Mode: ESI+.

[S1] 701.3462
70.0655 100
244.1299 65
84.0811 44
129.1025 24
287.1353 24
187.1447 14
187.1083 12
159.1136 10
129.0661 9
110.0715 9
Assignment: Low-mass fragments fit 159.1136 C7H15N2O2+, 129.0661 C5H9N2O2+, 110.0715 C5H8N3+, 84.0811 C5H10N+, 70.0655 C4H8N+. Possible markers: 84.0811 (lysine or pipecolate immonium), 70.0655 (proline immonium). Candidate ion formulas, none certain: C28H53N4O16+, score 0.35. Eluted at 57 s.

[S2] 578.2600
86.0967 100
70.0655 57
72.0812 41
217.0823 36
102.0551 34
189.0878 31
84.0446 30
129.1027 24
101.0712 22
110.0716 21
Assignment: Likely formula C22H39N7O9S ([M+H]+, ion C22H40N7O9S+). A better scan would help confirm this. Eluted at 57 s.
Peak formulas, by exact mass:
  m/z 217.0823 C8H13N2O5+
  m/z 110.0716 C5H8N3+
  m/z 102.0551 C4H8NO2+
  m/z 101.0712 C4H9N2O+
  m/z 86.0967 C5H12N+
  m/z 84.0446 C4H6NO+
  m/z 72.0812 C4H10N+
  m/z 70.0655 C4H8N+

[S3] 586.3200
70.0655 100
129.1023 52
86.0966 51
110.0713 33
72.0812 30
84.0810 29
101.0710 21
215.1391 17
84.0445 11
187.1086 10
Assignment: Low-mass fragments fit 110.0713 C5H8N3+, 101.0710 C4H9N2O+, 86.0966 C5H12N+, 84.0810 C5H10N+, 84.0445 C4H6NO+, 72.0812 C4H10N+, 70.0655 C4H8N+. Possible markers: 110.0713 (histidine immonium), 86.0966 (leucine or isoleucine immonium), 84.0810 (lysine or pipecolate immonium). Eluted at 72 s.

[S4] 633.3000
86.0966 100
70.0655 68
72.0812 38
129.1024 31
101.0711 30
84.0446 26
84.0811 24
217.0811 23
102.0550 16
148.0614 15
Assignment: Low-mass fragments fit 102.0550 C4H8NO2+, 101.0711 C4H9N2O+, 86.0966 C5H12N+, 84.0811 C5H10N+, 84.0446 C4H6NO+, 72.0812 C4H10N+, 70.0655 C4H8N+. Possible markers: 86.0966 (leucine or isoleucine immonium), 84.0811 (lysine or pipecolate immonium), 84.0446 (glutamate or glutamine fragment). Eluted at 77 s.

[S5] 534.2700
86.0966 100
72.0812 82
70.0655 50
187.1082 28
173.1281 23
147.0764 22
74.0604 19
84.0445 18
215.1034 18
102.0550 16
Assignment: Low-mass fragments fit 147.0764 C5H11N2O3+, 102.0550 C4H8NO2+, 86.0966 C5H12N+, 84.0445 C4H6NO+, 74.0604 C3H8NO+, 72.0812 C4H10N+, 70.0655 C4H8N+. Possible markers: 86.0966 (leucine or isoleucine immonium), 84.0445 (glutamate or glutamine fragment), 70.0655 (proline immonium). Eluted at 91 s.

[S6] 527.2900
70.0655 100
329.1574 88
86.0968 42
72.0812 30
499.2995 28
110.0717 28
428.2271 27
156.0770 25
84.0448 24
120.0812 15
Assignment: Low-mass fragments fit 156.0770 C6H10N3O2+, 120.0812 C8H10N+, 86.0968 C5H12N+, 84.0448 C4H6NO+, 72.0812 C4H10N+, 70.0655 C4H8N+. Possible markers: 86.0968 (leucine or isoleucine immonium), 84.0448 (glutamate or glutamine fragment), 70.0655 (proline immonium). Eluted at 91 s.

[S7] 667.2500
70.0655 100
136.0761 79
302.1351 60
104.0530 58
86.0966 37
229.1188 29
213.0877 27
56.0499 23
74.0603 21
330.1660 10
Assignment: Low-mass fragments fit 136.0761 C8H10NO+, 86.0966 C5H12N+, 74.0603 C3H8NO+, 70.0655 C4H8N+, 56.0499 C3H6N+. Possible markers: 136.0761 (tyrosine immonium), 86.0966 (leucine or isoleucine immonium), 70.0655 (proline immonium). Eluted at 93 s.

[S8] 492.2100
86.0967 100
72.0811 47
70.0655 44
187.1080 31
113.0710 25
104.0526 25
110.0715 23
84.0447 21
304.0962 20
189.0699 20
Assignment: Low-mass fragments fit 113.0710 C5H9N2O+, 110.0715 C5H8N3+, 86.0967 C5H12N+, 84.0447 C4H6NO+, 72.0811 C4H10N+, 70.0655 C4H8N+. Possible markers: 110.0715 (histidine immonium), 86.0967 (leucine or isoleucine immonium), 84.0447 (glutamate or glutamine fragment). Eluted at 93 s.

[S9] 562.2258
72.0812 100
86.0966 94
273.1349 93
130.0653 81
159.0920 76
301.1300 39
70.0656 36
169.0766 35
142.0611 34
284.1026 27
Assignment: Low-mass fragments fit 159.0920 C10H11N2+, 142.0611 C5H8N3O2+, 130.0653 C9H8N+, 86.0966 C5H12N+, 72.0812 C4H10N+, 70.0656 C4H8N+. Possible markers: 159.0920 (tryptophan immonium), 130.0653 (indole methylene), 86.0966 (leucine or isoleucine immonium). Eluted at 99 s.

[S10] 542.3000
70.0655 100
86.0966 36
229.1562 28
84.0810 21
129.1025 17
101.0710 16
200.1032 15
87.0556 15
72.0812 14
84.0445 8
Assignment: Low-mass fragments fit 101.0710 C4H9N2O+, 87.0556 C3H7N2O+, 86.0966 C5H12N+, 84.0810 C5H10N+, 84.0445 C4H6NO+, 72.0812 C4H10N+, 70.0655 C4H8N+. Possible markers: 86.0966 (leucine or isoleucine immonium), 84.0810 (lysine or pipecolate immonium), 70.0655 (proline immonium). Eluted at 102 s.

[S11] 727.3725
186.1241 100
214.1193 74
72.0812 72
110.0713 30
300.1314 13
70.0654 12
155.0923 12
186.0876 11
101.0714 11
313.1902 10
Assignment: Tentative composition C30H51N10O11+. Eluted at 103 s.
Peak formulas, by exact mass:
  m/z 214.1193 C9H16N3O3+
  m/z 186.1241 C8H16N3O2+
  m/z 186.0876 C7H12N3O3+
  m/z 155.0923 C6H11N4O+
  m/z 110.0713 C5H8N3+
  m/z 101.0714 C4H9N2O+
  m/z 72.0812 C4H10N+
  m/z 70.0654 C4H8N+

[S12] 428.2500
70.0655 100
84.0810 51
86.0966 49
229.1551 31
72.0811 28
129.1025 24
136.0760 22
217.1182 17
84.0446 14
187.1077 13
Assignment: Tentative composition C19H34N5O6+. This ion alone may not settle the call. Eluted at 108 s.
Peak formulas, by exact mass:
  m/z 229.1551 C11H21N2O3+ loss of C8H13N3O3
  m/z 217.1182 C9H17N2O4+
  m/z 187.1077 C8H15N2O3+
  m/z 136.0760 C8H10NO+
  m/z 86.0966 C5H12N+
  m/z 84.0810 C5H10N+
  m/z 84.0446 C4H6NO+
  m/z 72.0811 C4H10N+
  m/z 70.0655 C4H8N+

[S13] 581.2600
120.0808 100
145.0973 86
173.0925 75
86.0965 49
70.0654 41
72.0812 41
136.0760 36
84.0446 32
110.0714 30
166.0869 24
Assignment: Low-mass fragments fit 173.0925 C7H13N2O3+, 166.0869 C9H12NO2+, 145.0973 C6H13N2O2+, 136.0760 C8H10NO+, 120.0808 C8H10N+, 110.0714 C5H8N3+, 86.0965 C5H12N+, 84.0446 C4H6NO+, 72.0812 C4H10N+, 70.0654 C4H8N+. Possible markers: 136.0760 (tyrosine immonium), 120.0808 (phenylalanine immonium), 110.0714 (histidine immonium). Eluted at 109 s.

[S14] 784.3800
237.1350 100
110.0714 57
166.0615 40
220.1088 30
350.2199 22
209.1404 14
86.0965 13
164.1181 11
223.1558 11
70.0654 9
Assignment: Tentative composition C33H54N9O13+. Eluted at 113 s.
Peak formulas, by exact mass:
  m/z 350.2199 C17H28N5O3+
  m/z 237.1350 C11H17N4O2+
  m/z 223.1558 C11H19N4O+
  m/z 220.1088 C11H14N3O2+
  m/z 209.1404 C10H17N4O+
  m/z 166.0615 C7H8N3O2+
  m/z 164.1181 C9H14N3+
  m/z 110.0714 C5H8N3+
  m/z 86.0965 C5H12N+
  m/z 70.0654 C4H8N+

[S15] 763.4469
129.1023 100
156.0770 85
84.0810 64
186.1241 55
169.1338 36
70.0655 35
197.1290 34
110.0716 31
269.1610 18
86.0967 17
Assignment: Low-mass fragments fit 169.1338 C9H17N2O+, 156.0770 C6H10N3O2+, 110.0716 C5H8N3+, 86.0967 C5H12N+, 84.0810 C5H10N+, 70.0655 C4H8N+. Possible markers: 110.0716 (histidine immonium), 86.0967 (leucine or isoleucine immonium), 84.0810 (lysine or pipecolate immonium). Eluted at 114 s.

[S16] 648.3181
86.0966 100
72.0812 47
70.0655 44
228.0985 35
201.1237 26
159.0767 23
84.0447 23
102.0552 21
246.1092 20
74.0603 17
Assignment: Low-mass fragments fit 159.0767 C6H11N2O3+, 102.0552 C4H8NO2+, 86.0966 C5H12N+, 84.0447 C4H6NO+, 74.0603 C3H8NO+, 72.0812 C4H10N+, 70.0655 C4H8N+. Possible markers: 86.0966 (leucine or isoleucine immonium), 84.0447 (glutamate or glutamine fragment), 70.0655 (proline immonium). Eluted at 115 s.

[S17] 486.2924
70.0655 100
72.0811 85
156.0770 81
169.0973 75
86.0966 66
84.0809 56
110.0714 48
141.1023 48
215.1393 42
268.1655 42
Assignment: Tentative composition C22H40N5O7+. Likely class: Polypeptides. Eluted at 117 s.
Peak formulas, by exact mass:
  m/z 268.1655 C13H22N3O3+
  m/z 215.1393 C10H19N2O3+
  m/z 169.0973 C8H13N2O2+
  m/z 156.0770 C6H10N3O2+
  m/z 141.1023 C7H13N2O+
  m/z 110.0714 C5H8N3+
  m/z 86.0966 C5H12N+
  m/z 84.0809 C5H10N+
  m/z 72.0811 C4H10N+
  m/z 70.0655 C4H8N+

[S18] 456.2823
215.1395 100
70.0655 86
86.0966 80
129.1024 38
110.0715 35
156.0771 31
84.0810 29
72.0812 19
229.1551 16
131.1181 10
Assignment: Tentative composition C21H38N5O6+. Eluted at 119 s.
Peak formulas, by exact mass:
  m/z 229.1551 C11H21N2O3+
  m/z 215.1395 C10H19N2O3+
  m/z 156.0771 C6H10N3O2+
  m/z 131.1181 C6H15N2O+
  m/z 110.0715 C5H8N3+
  m/z 86.0966 C5H12N+
  m/z 84.0810 C5H10N+
  m/z 72.0812 C4H10N+
  m/z 70.0655 C4H8N+

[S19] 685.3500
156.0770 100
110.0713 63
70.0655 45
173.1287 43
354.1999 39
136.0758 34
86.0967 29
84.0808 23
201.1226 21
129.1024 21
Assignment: Likely formula C29H48N8O11 ([M+H]+, ion C29H49N8O11+). Eluted at 119 s.
Peak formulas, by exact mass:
  m/z 354.1999 C12H28N5O7+
  m/z 173.1287 C8H17N2O2+
  m/z 156.0770 C6H10N3O2+
  m/z 136.0758 C8H10NO+
  m/z 110.0713 C5H8N3+
  m/z 86.0967 C5H12N+
  m/z 84.0808 C5H10N+
  m/z 70.0655 C4H8N+

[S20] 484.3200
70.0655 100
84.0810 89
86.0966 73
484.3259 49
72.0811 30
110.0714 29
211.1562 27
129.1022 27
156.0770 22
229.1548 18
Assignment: Low-mass fragments fit 156.0770 C6H10N3O2+, 110.0714 C5H8N3+, 86.0966 C5H12N+, 84.0810 C5H10N+, 72.0811 C4H10N+, 70.0655 C4H8N+. Possible markers: 110.0714 (histidine immonium), 86.0966 (leucine or isoleucine immonium), 84.0810 (lysine or pipecolate immonium). Eluted at 124 s.

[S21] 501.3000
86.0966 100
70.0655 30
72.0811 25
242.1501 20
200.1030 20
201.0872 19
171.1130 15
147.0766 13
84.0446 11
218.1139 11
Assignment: Low-mass fragments fit 171.1130 C8H15N2O2+, 147.0766 C5H11N2O3+, 86.0966 C5H12N+, 84.0446 C4H6NO+, 72.0811 C4H10N+, 70.0655 C4H8N+. Possible markers: 86.0966 (leucine or isoleucine immonium), 70.0655 (proline immonium). Eluted at 136 s.

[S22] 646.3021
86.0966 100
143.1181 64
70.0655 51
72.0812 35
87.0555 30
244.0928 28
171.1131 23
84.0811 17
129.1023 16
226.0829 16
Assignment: Low-mass fragments fit 171.1131 C8H15N2O2+, 143.1181 C7H15N2O+, 87.0555 C3H7N2O+, 86.0966 C5H12N+, 84.0811 C5H10N+, 72.0812 C4H10N+, 70.0655 C4H8N+. Possible markers: 86.0966 (leucine or isoleucine immonium), 84.0811 (lysine or pipecolate immonium), 70.0655 (proline immonium). Eluted at 137 s.

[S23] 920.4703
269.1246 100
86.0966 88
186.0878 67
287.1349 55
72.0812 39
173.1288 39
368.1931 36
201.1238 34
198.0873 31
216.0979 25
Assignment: Low-mass fragments fit 173.1288 C8H17N2O2+, 86.0966 C5H12N+, 72.0812 C4H10N+. Possible markers: 86.0966 (leucine or isoleucine immonium). Eluted at 138 s.

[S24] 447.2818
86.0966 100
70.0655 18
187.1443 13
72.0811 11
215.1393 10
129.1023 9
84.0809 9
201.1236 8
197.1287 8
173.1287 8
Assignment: Likely formula C20H38N4O7 ([M+H]+, ion C20H39N4O7+). Eluted at 142 s.
Peak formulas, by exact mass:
  m/z 215.1393 C10H19N2O3+
  m/z 201.1236 C9H17N2O3+
  m/z 197.1287 C10H17N2O2+
  m/z 187.1443 C9H19N2O2+
  m/z 173.1287 C8H17N2O2+
  m/z 86.0966 C5H12N+
  m/z 84.0809 C5H10N+
  m/z 72.0811 C4H10N+
  m/z 70.0655 C4H8N+

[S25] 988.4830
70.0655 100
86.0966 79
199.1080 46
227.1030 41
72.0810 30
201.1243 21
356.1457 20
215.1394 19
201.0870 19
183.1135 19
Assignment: Low-mass fragments fit 86.0966 C5H12N+, 72.0810 C4H10N+, 70.0655 C4H8N+. Possible markers: 86.0966 (leucine or isoleucine immonium), 70.0655 (proline immonium). Eluted at 158 s.

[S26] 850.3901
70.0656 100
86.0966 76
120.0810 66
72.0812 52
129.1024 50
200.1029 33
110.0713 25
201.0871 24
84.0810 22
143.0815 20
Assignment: Low-mass fragments fit 143.0815 C6H11N2O2+, 120.0810 C8H10N+, 110.0713 C5H8N3+, 86.0966 C5H12N+, 84.0810 C5H10N+, 72.0812 C4H10N+, 70.0656 C4H8N+. Possible markers: 120.0810 (phenylalanine immonium), 110.0713 (histidine immonium), 86.0966 (leucine or isoleucine immonium). Eluted at 168 s.

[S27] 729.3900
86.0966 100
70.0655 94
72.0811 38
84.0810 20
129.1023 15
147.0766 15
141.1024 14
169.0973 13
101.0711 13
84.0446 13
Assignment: Low-mass fragments fit 147.0766 C5H11N2O3+, 141.1024 C7H13N2O+, 101.0711 C4H9N2O+, 86.0966 C5H12N+, 84.0810 C5H10N+, 84.0446 C4H6NO+, 72.0811 C4H10N+, 70.0655 C4H8N+. Possible markers: 86.0966 (leucine or isoleucine immonium), 84.0810 (lysine or pipecolate immonium), 70.0655 (proline immonium). Eluted at 168 s.

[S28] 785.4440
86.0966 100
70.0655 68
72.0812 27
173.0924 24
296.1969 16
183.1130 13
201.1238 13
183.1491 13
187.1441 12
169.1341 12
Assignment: Low-mass fragments fit 173.0924 C7H13N2O3+, 169.1341 C9H17N2O+, 86.0966 C5H12N+, 72.0812 C4H10N+, 70.0655 C4H8N+. Possible markers: 86.0966 (leucine or isoleucine immonium), 70.0655 (proline immonium). Eluted at 172 s.

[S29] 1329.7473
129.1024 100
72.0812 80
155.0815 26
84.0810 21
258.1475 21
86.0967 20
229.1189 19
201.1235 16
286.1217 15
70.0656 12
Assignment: Low-mass fragments fit 86.0967 C5H12N+, 84.0810 C5H10N+, 72.0812 C4H10N+, 70.0656 C4H8N+. Possible markers: 86.0967 (leucine or isoleucine immonium), 84.0810 (lysine or pipecolate immonium). Eluted at 180 s.

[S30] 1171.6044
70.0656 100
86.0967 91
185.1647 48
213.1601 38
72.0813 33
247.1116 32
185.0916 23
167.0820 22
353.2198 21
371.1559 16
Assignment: Likely formula C26H43N5O10 ([2M+H]+, ion C52H87N10O20+). This ion alone may not settle the call. Eluted at 186 s.
Peak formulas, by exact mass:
  m/z 213.1601 C11H21N2O2+
  m/z 185.1647 C10H21N2O+
  m/z 185.0916 C8H13N2O3+
  m/z 167.0820 C8H11N2O2+
  m/z 86.0967 C5H12N+
  m/z 72.0813 C4H10N+
  m/z 70.0656 C4H8N+

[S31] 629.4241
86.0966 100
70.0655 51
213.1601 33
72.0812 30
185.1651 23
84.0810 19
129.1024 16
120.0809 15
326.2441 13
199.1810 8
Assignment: Low-mass fragments fit 120.0809 C8H10N+, 86.0966 C5H12N+, 84.0810 C5H10N+, 72.0812 C4H10N+, 70.0655 C4H8N+. Possible markers: 86.0966 (leucine or isoleucine immonium), 84.0810 (lysine or pipecolate immonium), 70.0655 (proline immonium). Eluted at 192 s.

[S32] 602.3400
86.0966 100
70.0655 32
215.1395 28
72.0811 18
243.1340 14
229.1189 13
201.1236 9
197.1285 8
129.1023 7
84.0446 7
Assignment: Tentative composition C27H48N5O10+. Eluted at 197 s.
Peak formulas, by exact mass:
  m/z 243.1340 C11H19N2O4+
  m/z 229.1189 C10H17N2O4+
  m/z 215.1395 C10H19N2O3+
  m/z 201.1236 C9H17N2O3+
  m/z 197.1285 C10H17N2O2+
  m/z 86.0966 C5H12N+
  m/z 84.0446 C4H6NO+
  m/z 72.0811 C4H10N+
  m/z 70.0655 C4H8N+

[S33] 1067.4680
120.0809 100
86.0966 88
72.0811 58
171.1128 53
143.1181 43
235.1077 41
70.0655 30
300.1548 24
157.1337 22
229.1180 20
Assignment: Low-mass fragments fit 157.1337 C8H17N2O+, 143.1181 C7H15N2O+, 120.0809 C8H10N+, 86.0966 C5H12N+, 72.0811 C4H10N+, 70.0655 C4H8N+. Possible markers: 120.0809 (phenylalanine immonium), 86.0966 (leucine or isoleucine immonium), 70.0655 (proline immonium). Eluted at 201 s.

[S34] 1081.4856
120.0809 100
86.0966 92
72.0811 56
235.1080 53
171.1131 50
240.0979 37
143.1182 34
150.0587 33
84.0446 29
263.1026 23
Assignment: Low-mass fragments fit 171.1131 C8H15N2O2+, 143.1182 C7H15N2O+, 120.0809 C8H10N+, 86.0966 C5H12N+, 84.0446 C4H6NO+, 72.0811 C4H10N+. Possible markers: 120.0809 (phenylalanine immonium), 86.0966 (leucine or isoleucine immonium), 84.0446 (glutamate or glutamine fragment). Eluted at 202 s.

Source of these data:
Organism: Mus musculus
Mass spectrometer: Q Exactive
Run details: extract: methanol-water (1:1); material: duodenum; method: reverse phase C18, positive ESI, Q Exactive
Dataset: ABX 3D Mouse Plates 1-16
Keywords: 3DMouse
